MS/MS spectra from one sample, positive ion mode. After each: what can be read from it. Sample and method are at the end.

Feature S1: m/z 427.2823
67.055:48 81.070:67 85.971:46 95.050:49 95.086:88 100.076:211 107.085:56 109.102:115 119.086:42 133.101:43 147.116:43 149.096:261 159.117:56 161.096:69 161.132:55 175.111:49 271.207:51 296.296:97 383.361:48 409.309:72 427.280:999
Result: C25H40NaO4+; most likely C25H40O4 as [M+Na]+. No structure assigned. A better scan would help confirm this. Retention 371 s.
Fragment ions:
- m/z 427.280 C25H40NaO4+ precursor
- m/z 271.207 C19H27O+ (loss of C6H13NaO3)
- m/z 161.096 C11H13O+
- m/z 159.117 C12H15+
- m/z 149.096 C10H13O+
- m/z 147.116 C11H15+
- m/z 133.101 C10H13+
- m/z 119.086 C9H11+
- m/z 109.102 C8H13+
- m/z 107.085 C8H11+
- m/z 95.086 C7H11+
- m/z 81.070 C6H9+
- m/z 67.055 C5H7+

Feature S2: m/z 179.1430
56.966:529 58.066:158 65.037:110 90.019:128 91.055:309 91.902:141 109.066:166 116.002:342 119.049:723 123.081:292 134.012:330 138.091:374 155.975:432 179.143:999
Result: C12H19O+; most likely C12H18O as [M+H]+. No structure assigned. Retention 373 s.

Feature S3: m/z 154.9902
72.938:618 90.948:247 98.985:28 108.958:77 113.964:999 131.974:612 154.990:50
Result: Likely inorganic or metal-containing ion. Retention 373 s.

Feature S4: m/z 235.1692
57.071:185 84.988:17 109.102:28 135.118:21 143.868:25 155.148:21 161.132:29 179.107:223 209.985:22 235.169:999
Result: [M+H]+ of C15H22O2, probably 3,5-Ditert-butyl-4-hydroxybenzaldehyde, CC(C)(C)c1cc(C=O)cc(C(C)(C)C)c1O. Retention 377 s.
Fragment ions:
- m/z 235.169 C15H23O2+ precursor
- m/z 179.107 C11H15O2+ from *c1cc(C=O)cc(C(C)(C)C)c1O
- m/z 161.132 C12H17+ (loss of C3H6O2)
- m/z 109.102 C8H13+ (loss of C7H10O2)
- m/z 57.071 C4H9+ from *C(C)(C)C
Possible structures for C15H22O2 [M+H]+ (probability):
- 3,5-Ditert-butyl-4-hydroxybenzaldehyde, CC(C)(C)c1cc(C=O)cc(C(C)(C)C)c1O: 85%
- 3,5-Di-tert-butylsalicylaldehyde, CC(C)(C)c1cc(C=O)c(O)c(C(C)(C)C)c1: 6%
- none of these: 9%

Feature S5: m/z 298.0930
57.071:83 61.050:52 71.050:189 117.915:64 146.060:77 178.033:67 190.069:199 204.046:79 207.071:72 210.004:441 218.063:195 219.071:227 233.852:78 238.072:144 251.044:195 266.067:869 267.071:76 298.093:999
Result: C14H20NO2S2+; most likely C14H19NO2S2 as [M+H]+. No structure assigned. Retention 380 s.
Fragment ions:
- m/z 298.093 C14H20NO2S2+ precursor
- m/z 266.067 C13H16NOS2+ (loss of CH4O)
- m/z 251.044 C12H13NOS2+•
- m/z 238.072 C12H16NS2+ (loss of C2H4O2)
- m/z 219.071 C12H13NOS+•
- m/z 218.063 C12H12NOS+ (loss of C2H8OS)
- m/z 210.004 C9H8NOS2+ (loss of C5H12O)
- m/z 190.069 C11H12NS+ (loss of C3H8O2S)
- m/z 178.033 C9H8NOS+ (loss of C5H12OS)
- m/z 146.060 C9H8NO+ (loss of C5H12OS2)
- m/z 71.050 C4H7O+
- m/z 57.071 C4H9+

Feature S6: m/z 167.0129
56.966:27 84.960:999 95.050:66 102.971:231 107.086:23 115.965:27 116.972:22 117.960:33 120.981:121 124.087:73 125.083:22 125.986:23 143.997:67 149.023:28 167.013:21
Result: Likely inorganic or metal-containing ion. Retention 380 s.

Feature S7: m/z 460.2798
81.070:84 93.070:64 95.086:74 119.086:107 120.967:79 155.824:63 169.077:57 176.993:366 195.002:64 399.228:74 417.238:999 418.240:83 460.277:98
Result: A weak lead: LPE O-16:1, C21H44NO6P, [M+Na]+. Retention 383 s.
Fragment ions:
- m/z 460.277 C21H44NNaO6P+ precursor
- m/z 417.238 C19H39NaO6P+ (loss of C2H5N)
- m/z 399.228 C19H37NaO5P+ (loss of C2H7NO)
- m/z 176.993 C3H7NaO5P+
- m/z 119.086 C9H11+
- m/z 95.086 C7H11+
- m/z 93.070 C7H9+
- m/z 81.070 C6H9+

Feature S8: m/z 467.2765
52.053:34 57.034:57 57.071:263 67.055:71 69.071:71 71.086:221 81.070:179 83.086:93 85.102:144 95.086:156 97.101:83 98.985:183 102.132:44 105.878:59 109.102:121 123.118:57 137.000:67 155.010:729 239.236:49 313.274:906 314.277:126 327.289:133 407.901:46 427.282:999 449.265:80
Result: A weak lead: LPG 16:0, C22H45O9P, [M+H-H2O]+. Retention 383 s.
Fragment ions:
- m/z 327.289 C20H39O3+ (loss of C2H5O5P)
- m/z 313.274 C19H37O3+ (loss of C3H7O5P)
- m/z 155.010 C3H8O5P+
- m/z 137.000 C3H6O4P+
- m/z 123.118 C9H15+
- m/z 109.102 C8H13+
- m/z 98.985 H4O4P+
- m/z 97.101 C7H13+
- m/z 95.086 C7H11+
- m/z 85.102 C6H13+
- m/z 83.086 C6H11+
- m/z 81.070 C6H9+
- m/z 71.086 C5H11+
- m/z 69.071 C5H9+
- m/z 67.055 C5H7+
- m/z 57.071 C4H9+
- m/z 57.034 C3H5O+

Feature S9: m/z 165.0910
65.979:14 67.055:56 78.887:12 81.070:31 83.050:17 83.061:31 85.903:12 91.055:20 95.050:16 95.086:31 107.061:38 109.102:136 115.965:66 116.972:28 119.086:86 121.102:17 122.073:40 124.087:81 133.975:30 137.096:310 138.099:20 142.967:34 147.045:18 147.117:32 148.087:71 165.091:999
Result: Composition C10H13O2+; not identified further. A better scan would help confirm this. Retention 386 s.
Fragment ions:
- m/z 165.091 C10H13O2+ precursor
- m/z 137.096 C9H13O+ (loss of CO)
- m/z 122.073 C8H10O+•
- m/z 121.102 C9H13+ (loss of CO2)
- m/z 119.086 C9H11+ (loss of CH2O2)
- m/z 109.102 C8H13+ (loss of C2O2)
- m/z 95.086 C7H11+ (loss of C3H2O2)
- m/z 95.050 C6H7O+ (loss of C4H6O)
- m/z 91.055 C7H7+ (loss of C3H6O2)
- m/z 83.050 C5H7O+ (loss of C5H6O)
- m/z 81.070 C6H9+ (loss of C4H4O2)
- m/z 67.055 C5H7+ (loss of C5H6O2)
Possible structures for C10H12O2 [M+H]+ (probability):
- CC1=C2CCC(C)C=C2OC1=O: 14%
- 2,4,6-trimethylbenzoic acid, Cc1cc(C)c(C(=O)O)c(C)c1: 7%
- 3,5,5-trimethyl-4H-cyclopenta[b]furan-2-one, CC1=C2CC(C)(C)C=C2OC1=O: 3%
- 3,7-dimethyl-5,6-dihydro-4H-1-benzofuran-2-one, CC1=C2OC(=O)C(C)=C2CCC1: 3%
- none of these: 73%

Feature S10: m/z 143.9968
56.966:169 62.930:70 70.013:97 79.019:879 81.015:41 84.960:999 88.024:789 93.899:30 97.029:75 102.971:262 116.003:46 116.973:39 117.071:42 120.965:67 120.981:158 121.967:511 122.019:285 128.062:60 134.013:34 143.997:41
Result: Low-mass fragments fit 97.029 C5H5O2+, 79.019 C5H3O+. Retention 387 s.

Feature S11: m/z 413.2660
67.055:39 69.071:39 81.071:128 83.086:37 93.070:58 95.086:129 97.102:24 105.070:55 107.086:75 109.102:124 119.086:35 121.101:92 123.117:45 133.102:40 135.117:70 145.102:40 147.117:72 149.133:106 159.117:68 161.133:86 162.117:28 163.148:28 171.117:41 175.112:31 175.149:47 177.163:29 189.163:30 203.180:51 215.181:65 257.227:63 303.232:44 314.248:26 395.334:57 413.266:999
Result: C24H38NaO4+; most likely C24H38O4 as [M+Na]+. No structure assigned. Retention 388 s.
Fragment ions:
- m/z 413.266 C24H38NaO4+ precursor
- m/z 303.232 C20H31O2+ (loss of C4H7NaO2)
- m/z 257.227 C19H29+ (loss of C5H9NaO4)
- m/z 215.181 C16H23+ (loss of C8H15NaO4)
- m/z 203.180 C15H23+
- m/z 189.163 C14H21+
- m/z 175.149 C13H19+
- m/z 175.112 C12H15O+
- m/z 171.117 C13H15+
- m/z 163.148 C12H19+
- m/z 161.133 C12H17+
- m/z 159.117 C12H15+
- m/z 149.133 C11H17+
- m/z 147.117 C11H15+
- m/z 145.102 C11H13+
- m/z 135.117 C10H15+
- m/z 133.102 C10H13+
- m/z 123.117 C9H15+
- m/z 121.101 C9H13+
- m/z 119.086 C9H11+
- m/z 109.102 C8H13+
- m/z 107.086 C8H11+
- m/z 105.070 C8H9+
- m/z 97.102 C7H13+
- m/z 95.086 C7H11+
- m/z 93.070 C7H9+
- m/z 83.086 C6H11+
- m/z 81.071 C6H9+
- m/z 69.071 C5H9+
- m/z 67.055 C5H7+

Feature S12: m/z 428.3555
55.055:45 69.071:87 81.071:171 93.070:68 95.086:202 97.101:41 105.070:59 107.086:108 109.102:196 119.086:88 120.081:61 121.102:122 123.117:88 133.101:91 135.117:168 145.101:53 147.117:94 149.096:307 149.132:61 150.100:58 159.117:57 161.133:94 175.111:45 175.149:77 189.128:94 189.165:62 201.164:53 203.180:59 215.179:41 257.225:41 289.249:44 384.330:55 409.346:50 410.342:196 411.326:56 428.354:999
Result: Formula candidates: C25H50NO2S+ (score 0.78, explains 90%). The first would be C25H49NO2S as [M+H]+. Assuming C25H50NO2S+: fragments: 384.330 C23H46NOS+, 203.180 C15H23+, 201.164 C15H21+, 189.165 C14H21+, 189.128 C13H17O+, 175.149 C13H19+, 161.133 C12H17+, 159.117 C12H15+, 149.132 C11H17+, 149.096 C10H13O+, 147.117 C11H15+, 145.101 C11H13+, 135.117 C10H15+, 133.101 C10H13+, 123.117 C9H15+, 121.102 C9H13+, 120.081 C8H10N+, 119.086 C9H11+, 109.102 C8H13+, 107.086 C8H11+, 105.070 C8H9+, 97.101 C7H13+, 95.086 C7H11+, 93.070 C7H9+, 81.071 C6H9+, 69.071 C5H9+, 55.055 C4H7+. Retention 389 s.

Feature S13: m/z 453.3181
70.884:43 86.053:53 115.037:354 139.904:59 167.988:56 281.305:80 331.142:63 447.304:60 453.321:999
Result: Composition C24H46NaO6+; not identified further. A better scan would help confirm this. Retention 394 s.

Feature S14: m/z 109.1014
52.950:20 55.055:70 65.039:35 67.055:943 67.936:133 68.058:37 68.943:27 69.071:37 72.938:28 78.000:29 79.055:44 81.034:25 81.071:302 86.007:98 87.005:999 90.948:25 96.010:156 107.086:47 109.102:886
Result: Composition C8H13+; not identified further. Retention 396 s.

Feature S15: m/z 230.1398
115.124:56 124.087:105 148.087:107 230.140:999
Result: Best ion formula, uncertain: C12H16N5+. Retention 400 s.
Fragment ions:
- m/z 230.140 C12H16N5+ precursor
- m/z 148.087 C8H10N3+ (loss of C4H6N2)
- m/z 124.087 C6H10N3+ (loss of C6H6N2)

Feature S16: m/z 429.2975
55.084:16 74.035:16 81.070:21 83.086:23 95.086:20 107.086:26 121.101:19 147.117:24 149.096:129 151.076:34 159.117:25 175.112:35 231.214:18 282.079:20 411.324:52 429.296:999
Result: Low-mass fragments fit 159.117 C12H15+, 151.076 C9H11O2+, 149.096 C10H13O+, 147.117 C11H15+, 107.086 C8H11+, 95.086 C7H11+, 83.086 C6H11+, 81.070 C6H9+. Retention 401 s.

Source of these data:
Sample origin: Rattus norvegicus
Acquired on: Q Exactive
Strain: Sprague Dawley
Treatment: prebiotic diet (GOS and polydextrose)
Latitude and longitude as deposited: 42.06 N, 87.67 W
Extract: methanol-water methanol-water (1:1)
Sleep: ad libitum
Time: time point 4
Method: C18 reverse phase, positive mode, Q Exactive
Material: feces
Study: ONR Primary - Stool and Plasma
